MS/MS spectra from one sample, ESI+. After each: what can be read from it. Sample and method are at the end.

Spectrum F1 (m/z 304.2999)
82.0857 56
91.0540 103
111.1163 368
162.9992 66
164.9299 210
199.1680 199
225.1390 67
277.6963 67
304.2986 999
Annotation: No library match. Formula: undetermined.

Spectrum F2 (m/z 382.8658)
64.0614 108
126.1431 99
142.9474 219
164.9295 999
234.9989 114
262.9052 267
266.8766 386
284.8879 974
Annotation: Likely inorganic or metal-containing ion.

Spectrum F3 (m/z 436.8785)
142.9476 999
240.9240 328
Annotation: Likely inorganic or metal-containing ion.

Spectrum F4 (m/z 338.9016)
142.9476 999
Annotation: Reads as salt cluster ion (C4H8O8PNa2K2+). A better scan would help confirm this.

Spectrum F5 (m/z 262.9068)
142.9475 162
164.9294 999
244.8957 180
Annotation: Likely inorganic or metal-containing ion.

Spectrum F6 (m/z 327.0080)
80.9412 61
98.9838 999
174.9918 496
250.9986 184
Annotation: Ion formula probably C9H19Cl3O4P+.
Ranked candidates for C9H18Cl3O4P [M+H]+: Tris(2-chloropropyl) phosphate, CC(Cl)COP(=O)(OCC(C)Cl)OCC(C)Cl, p=39%; Tris(1-chloro-2-propyl)phosphate, CC(CCl)OP(=O)(OC(C)CCl)OC(C)CCl, p=17%; bis(1-chloropropan-2-yl) 2-chloropropyl phosphate, CC(Cl)COP(=O)(OC(C)CCl)OC(C)CCl, p=6%; 1-chloropropan-2-yl bis(2-chloropropyl) phosphate, CC(Cl)COP(=O)(OCC(C)Cl)OC(C)CCl, p=4%; Tris(3-chloropropyl) phosphate, O=P(OCCCCl)(OCCCCl)OCCCCl, p=4%; not listed, p=30%

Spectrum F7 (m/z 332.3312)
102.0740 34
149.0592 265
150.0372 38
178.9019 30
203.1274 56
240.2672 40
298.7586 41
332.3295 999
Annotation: Ion formula probably C23H42N+.

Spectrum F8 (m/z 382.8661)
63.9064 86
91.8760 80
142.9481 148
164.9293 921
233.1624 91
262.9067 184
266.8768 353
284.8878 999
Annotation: Likely inorganic or metal-containing ion.

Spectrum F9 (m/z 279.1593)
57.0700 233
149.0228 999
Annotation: Tentatively Dibutyl phthalate, CCCCOC(=O)c1ccccc1C(=O)OCCCC or a related isomer (C16H22O4, [M+H]+). Class: Benzene and substituted derivatives.
Ranked candidates for C16H22O4 [M+H]+: Dibutyl phthalate, CCCCOC(=O)c1ccccc1C(=O)OCCCC, p=55%; Diisobutyl phthalate, CC(C)COC(=O)c1ccccc1C(=O)OCC(C)C, p=11%; not listed, p=34%
Assigned peaks: 149.0228 C8H5O3+; 57.0700 C4H9+

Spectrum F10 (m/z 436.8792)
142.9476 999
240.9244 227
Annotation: Likely inorganic or metal-containing ion.

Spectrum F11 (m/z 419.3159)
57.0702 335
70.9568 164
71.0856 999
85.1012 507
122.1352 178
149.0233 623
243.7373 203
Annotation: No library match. Ranked ion formulas (unconfirmed): C26H43O4+ (71% of fragment height). The first would be C26H42O4 as [M+H]+. If C26H43O4+: assigned ions: 149.0233 C8H5O3+, 85.1012 C6H13+, 71.0856 C5H11+, 57.0702 C4H9+.

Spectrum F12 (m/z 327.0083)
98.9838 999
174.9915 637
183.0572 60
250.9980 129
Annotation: Ion formula probably C9H19Cl3O4P+.
Ranked candidates for C9H18Cl3O4P [M+H]+: Tris(2-chloropropyl) phosphate, CC(Cl)COP(=O)(OCC(C)Cl)OCC(C)Cl, p=39%; Tris(1-chloro-2-propyl)phosphate, CC(CCl)OP(=O)(OC(C)CCl)OC(C)CCl, p=17%; bis(1-chloropropan-2-yl) 2-chloropropyl phosphate, CC(Cl)COP(=O)(OC(C)CCl)OC(C)CCl, p=6%; 1-chloropropan-2-yl bis(2-chloropropyl) phosphate, CC(Cl)COP(=O)(OCC(C)Cl)OC(C)CCl, p=4%; Tris(3-chloropropyl) phosphate, O=P(OCCCCl)(OCCCCl)OCCCCl, p=4%; not listed, p=30%
Assigned peaks: 250.9980 C6H14Cl2O4P+ (C3H5Cl lost)

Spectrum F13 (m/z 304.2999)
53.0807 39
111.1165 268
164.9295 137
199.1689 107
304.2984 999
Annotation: Ion formula C21H38N+; adduct and structure open. A better scan would help confirm this.

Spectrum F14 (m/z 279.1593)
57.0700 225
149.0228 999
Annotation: Tentatively Dibutyl phthalate, CCCCOC(=O)c1ccccc1C(=O)OCCCC or a related isomer (C16H22O4, [M+H]+).
Ranked candidates for C16H22O4 [M+H]+: Dibutyl phthalate, CCCCOC(=O)c1ccccc1C(=O)OCCCC, p=55%; Diisobutyl phthalate, CC(C)COC(=O)c1ccccc1C(=O)OCC(C)C, p=11%; not listed, p=34%
Assigned peaks: 149.0228 C8H5O3+; 57.0700 C4H9+

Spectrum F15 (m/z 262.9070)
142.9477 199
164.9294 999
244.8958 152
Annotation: Likely inorganic or metal-containing ion.

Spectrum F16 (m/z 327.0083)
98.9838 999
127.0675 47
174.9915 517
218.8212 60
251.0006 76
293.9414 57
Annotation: Ion formula probably C9H19Cl3O4P+.
Ranked candidates for C9H18Cl3O4P [M+H]+: Tris(2-chloropropyl) phosphate, CC(Cl)COP(=O)(OCC(C)Cl)OCC(C)Cl, p=39%; Tris(1-chloro-2-propyl)phosphate, CC(CCl)OP(=O)(OC(C)CCl)OC(C)CCl, p=17%; bis(1-chloropropan-2-yl) 2-chloropropyl phosphate, CC(Cl)COP(=O)(OC(C)CCl)OC(C)CCl, p=6%; 1-chloropropan-2-yl bis(2-chloropropyl) phosphate, CC(Cl)COP(=O)(OCC(C)Cl)OC(C)CCl, p=4%; Tris(3-chloropropyl) phosphate, O=P(OCCCCl)(OCCCCl)OCCCCl, p=4%; not listed, p=30%

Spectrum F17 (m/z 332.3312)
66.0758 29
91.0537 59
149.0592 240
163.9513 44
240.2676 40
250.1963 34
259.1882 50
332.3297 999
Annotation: Ion formula C23H42N+; adduct and structure open.

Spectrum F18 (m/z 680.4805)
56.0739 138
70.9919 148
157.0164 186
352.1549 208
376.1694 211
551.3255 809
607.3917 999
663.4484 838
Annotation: [M+NH4]+ of C42H63O4P; best candidate, uncertain: Tris(2,4-di-tert-butylphenyl)phosphate, CC(C)(C)c1ccc(OP(=O)(Oc2ccc(C(C)(C)C)cc2C(C)(C)C)Oc2ccc(C(C)(C)C)cc2C(C)(C)C)c(C(C)(C)C)c1.
Ranked candidates for C42H63O4P [M+NH4]+: Tris(2,4-di-tert-butylphenyl)phosphate, CC(C)(C)c1ccc(OP(=O)(Oc2ccc(C(C)(C)C)cc2C(C)(C)C)Oc2ccc(C(C)(C)C)cc2C(C)(C)C)c(C(C)(C)C)c1, p=62%; not listed, p=38%
Assigned peaks: 663.4484 C42H64O4P+ (NH3 lost); 607.3917 C38H56O4P+ (C4H11N lost); 551.3255 C34H48O4P+

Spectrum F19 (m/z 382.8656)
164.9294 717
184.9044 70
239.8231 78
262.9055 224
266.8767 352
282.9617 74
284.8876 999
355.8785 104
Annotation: Likely inorganic or metal-containing ion.

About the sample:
Species: Homo sapiens
Instrument: Thermo Q Exactive Orbitrap
Preparation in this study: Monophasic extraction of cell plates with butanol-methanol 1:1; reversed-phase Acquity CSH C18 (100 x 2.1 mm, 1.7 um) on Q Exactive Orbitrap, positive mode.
Sample metadata: strain: CWR22res; genotype: empty vector control; extract: butanol-methanol 1:1; material: prostate cancer cells; chromatography: Reversed phase; Acquity CSH C18 (100 x 2.1mm, 1.7um)
Dataset: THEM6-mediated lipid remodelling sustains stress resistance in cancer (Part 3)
